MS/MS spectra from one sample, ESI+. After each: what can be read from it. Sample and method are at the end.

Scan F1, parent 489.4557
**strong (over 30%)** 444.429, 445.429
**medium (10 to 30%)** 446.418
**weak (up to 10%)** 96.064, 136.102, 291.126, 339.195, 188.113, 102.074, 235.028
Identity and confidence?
No formula scored well. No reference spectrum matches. Observed at 18.6 min.

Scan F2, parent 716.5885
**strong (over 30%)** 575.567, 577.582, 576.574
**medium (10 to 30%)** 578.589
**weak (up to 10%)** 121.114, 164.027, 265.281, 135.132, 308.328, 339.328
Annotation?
Losses from the precursor: C2H8NO4P to 575.567. Ranked ion formulas (unconfirmed): C44H78NO6+ (score 0.10, explains 76%). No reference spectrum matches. Observed at 20.5 min.

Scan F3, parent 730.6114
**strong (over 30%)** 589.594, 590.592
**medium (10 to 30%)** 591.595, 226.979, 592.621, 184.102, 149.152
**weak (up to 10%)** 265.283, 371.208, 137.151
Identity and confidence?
Losses from the precursor: C2H8NO4P to 589.594. Ranked ion formulas (unconfirmed): C42H85NO6P+ (score 0.21, explains 76%). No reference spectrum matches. Observed at 20.5 min.

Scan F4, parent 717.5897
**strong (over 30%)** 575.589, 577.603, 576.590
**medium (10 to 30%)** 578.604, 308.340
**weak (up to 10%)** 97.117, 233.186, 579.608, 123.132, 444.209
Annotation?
Ranked ion formulas (unconfirmed): C40H82N2O6P+ (score 0.15, explains 58%). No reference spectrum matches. Observed at 14.7 min.

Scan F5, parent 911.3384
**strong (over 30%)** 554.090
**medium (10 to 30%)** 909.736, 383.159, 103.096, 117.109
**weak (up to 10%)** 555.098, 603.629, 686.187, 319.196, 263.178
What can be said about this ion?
Small ions: 103.096 C3H11N4+. No formula scored well. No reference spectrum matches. Observed at 19.7 min.

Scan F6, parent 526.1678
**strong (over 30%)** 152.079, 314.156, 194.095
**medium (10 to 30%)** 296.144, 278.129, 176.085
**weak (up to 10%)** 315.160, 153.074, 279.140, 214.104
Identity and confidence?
Ranked ion formulas (unconfirmed): C25H29NNaO10+ (score 0.11, explains 94%). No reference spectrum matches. Observed at 16.1 min.

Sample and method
Species named by the depositors: Colostethus panamansis
MS platform: maXis
Medium: R2A broth
Extract: ethyl acetate
Setting: dorsal skin
Study: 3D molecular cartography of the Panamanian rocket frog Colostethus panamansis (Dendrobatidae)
